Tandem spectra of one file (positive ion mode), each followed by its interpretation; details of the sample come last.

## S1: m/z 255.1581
- 91.0509 11%
- 93.0684 11% (C7H9+)
- 95.0871 15% (C7H11+)
- 107.0839 24% (C8H11+)
- 109.1007 10% (C8H13+)
- 111.0824 11%
- 115.9658 14%
- 121.0636 11% (C8H9O+)
- 131.0887 10%
- 133.1062 14%
- 135.1137 41%
- 136.1196 11%
- 145.1015 19% (C11H13+)
- 149.1124 11%
- 163.1112 42% (C11H15O+ loss of C3H8O3)
- 173.1004 11%
- 174.0981 14%
- 176.9828 11%
- 181.1216 11% (C11H17O2+ loss of C3H6O2)
- 182.1270 19%
- 196.2192 12%
- 201.1508 14%
- 209.0456 11%
- 209.1183 47% (C12H17O3+ loss of C2H6O)
- 227.1284 100% (C12H19O4+ loss of C2H4)
- 228.1293 21%
- 239.2142 14%
- 255.1563 21% (C14H23O4+ (precursor))
Call: Best ion formula, uncertain: C14H23O4+. Confidence 0.57. Elutes at 5.0 min.

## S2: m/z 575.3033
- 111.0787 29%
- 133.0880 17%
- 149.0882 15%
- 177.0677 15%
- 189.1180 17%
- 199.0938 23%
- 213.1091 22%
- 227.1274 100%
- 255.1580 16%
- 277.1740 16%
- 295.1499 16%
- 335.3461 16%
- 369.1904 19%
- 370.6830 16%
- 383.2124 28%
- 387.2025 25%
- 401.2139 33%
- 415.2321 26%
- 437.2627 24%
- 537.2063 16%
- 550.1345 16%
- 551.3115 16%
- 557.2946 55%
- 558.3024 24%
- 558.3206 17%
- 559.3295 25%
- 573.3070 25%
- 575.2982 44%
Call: Best ion formula, uncertain: C28H47O12+. This spectrum alone may not be enough to confirm it. Elutes at 5.0 min.

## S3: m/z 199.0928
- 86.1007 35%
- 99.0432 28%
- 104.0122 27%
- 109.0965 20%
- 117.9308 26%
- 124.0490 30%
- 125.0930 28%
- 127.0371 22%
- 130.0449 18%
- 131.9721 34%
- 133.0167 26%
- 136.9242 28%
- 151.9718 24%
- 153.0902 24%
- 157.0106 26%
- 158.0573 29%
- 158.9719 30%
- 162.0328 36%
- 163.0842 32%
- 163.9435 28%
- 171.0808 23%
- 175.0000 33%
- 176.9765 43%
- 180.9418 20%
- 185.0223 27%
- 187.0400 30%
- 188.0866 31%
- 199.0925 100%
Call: Best ion formula, uncertain: C8H16NaO4+. Another ion of the same compound would help confirm this. Some main peaks are unassigned, so the spectrum may be mixed. Elutes at 1.4 min.

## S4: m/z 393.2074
- 89.0597 69% (C4H9O2+)
- 99.0420 43% (C3H8NaO2+)
- 111.0437 16% (C6H7O2+)
- 133.0851 68% (C6H13O3+)
- 134.0861 18%
- 135.0884 15%
- 155.0688 25%
- 174.0878 17%
- 177.1111 28% (C8H17O4+)
- 186.0880 27%
- 188.1035 15%
- 208.0991 35%
- 230.1126 52%
- 252.1268 28%
- 261.1299 24% (C10H22NaO6+)
- 274.1421 24%
- 296.1547 17%
- 303.1397 14% (C12H24NaO7+ loss of C4H10O2)
- 305.1598 15%
- 319.1127 15%
- 347.1673 30% (C14H28NaO8+ loss of C2H6O)
- 349.1817 25%
- 370.1747 24%
- 371.1933 15%
- 375.2071 42%
- 391.1906 42%
- 391.6859 15%
- 393.2077 100% (C16H34NaO9+ (precursor))
Call: Best ion formula, uncertain: C16H34NaO9+. Confidence 0.58. Elutes at 3.1 min.

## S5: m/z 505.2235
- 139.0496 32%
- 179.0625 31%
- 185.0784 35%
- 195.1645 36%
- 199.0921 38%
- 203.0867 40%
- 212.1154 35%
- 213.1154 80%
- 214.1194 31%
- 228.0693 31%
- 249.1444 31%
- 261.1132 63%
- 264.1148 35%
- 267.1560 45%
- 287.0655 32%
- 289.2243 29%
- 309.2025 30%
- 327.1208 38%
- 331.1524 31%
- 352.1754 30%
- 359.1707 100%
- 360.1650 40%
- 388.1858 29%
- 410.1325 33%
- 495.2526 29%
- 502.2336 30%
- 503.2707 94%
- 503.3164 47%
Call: Ion formula C23H37O12+; adduct and structure open. This scan alone may not settle the call. Some main peaks are unassigned, so the spectrum may be mixed. Elutes at 4.1 min.

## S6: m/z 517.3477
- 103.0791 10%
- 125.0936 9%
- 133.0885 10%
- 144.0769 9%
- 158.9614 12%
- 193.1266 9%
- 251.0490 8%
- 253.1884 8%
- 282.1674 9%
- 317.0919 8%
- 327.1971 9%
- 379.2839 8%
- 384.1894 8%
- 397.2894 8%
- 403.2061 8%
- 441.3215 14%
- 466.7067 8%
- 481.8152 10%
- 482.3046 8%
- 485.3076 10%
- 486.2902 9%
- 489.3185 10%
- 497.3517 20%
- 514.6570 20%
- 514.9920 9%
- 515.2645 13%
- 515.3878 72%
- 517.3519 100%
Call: Best ion formula, uncertain: C26H54KO7+. Another ion of the same compound would help confirm this. Elutes at 7.5 min.

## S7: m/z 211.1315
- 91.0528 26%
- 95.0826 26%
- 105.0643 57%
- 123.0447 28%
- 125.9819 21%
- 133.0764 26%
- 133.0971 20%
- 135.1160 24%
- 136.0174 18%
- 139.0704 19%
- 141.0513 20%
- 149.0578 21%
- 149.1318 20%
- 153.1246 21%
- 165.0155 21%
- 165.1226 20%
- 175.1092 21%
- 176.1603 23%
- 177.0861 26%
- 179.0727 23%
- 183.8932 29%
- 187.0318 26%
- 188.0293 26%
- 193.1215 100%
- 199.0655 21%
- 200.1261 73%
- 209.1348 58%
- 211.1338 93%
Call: Ion formula C12H19O3+; adduct and structure open. Another ion of the same compound would help confirm this. Some main peaks are unassigned, so the spectrum may be mixed. Elutes at 4.7 min.

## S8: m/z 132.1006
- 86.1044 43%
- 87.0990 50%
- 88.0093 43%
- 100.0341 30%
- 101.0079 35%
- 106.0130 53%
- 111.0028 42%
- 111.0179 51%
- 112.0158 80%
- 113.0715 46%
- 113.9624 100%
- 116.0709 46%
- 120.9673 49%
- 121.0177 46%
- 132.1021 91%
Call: Best ion formula, uncertain: C6H14NO2+. This scan alone may not settle the call. Some main peaks are unassigned, so the spectrum may be mixed. Elutes at 1.5 min.

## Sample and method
Sample origin: Homo sapiens
Instrument: maXis
Extract: ethanol-water (1:1)
Method: maXis Impact, ESI positive
Material: hand skin swab
Time: 4 months after first collection (Time2)
Project: Trace detection 10 volunteers 4 months later Time2
